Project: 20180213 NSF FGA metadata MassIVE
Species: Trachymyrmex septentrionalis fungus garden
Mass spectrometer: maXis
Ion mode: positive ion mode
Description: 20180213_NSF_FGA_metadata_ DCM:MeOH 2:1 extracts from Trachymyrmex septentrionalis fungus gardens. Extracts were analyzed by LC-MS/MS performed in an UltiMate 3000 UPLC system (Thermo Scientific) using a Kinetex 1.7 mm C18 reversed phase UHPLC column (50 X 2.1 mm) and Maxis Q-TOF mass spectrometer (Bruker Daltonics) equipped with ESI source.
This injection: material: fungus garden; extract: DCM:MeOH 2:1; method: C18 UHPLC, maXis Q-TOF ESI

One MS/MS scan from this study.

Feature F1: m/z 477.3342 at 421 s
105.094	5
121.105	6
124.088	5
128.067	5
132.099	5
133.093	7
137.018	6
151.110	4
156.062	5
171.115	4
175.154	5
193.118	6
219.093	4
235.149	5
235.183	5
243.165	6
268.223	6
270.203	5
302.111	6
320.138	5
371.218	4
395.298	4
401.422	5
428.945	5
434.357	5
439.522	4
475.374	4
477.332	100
The ion is C30H46NaO3+. Another ion of the same compound would help confirm this.
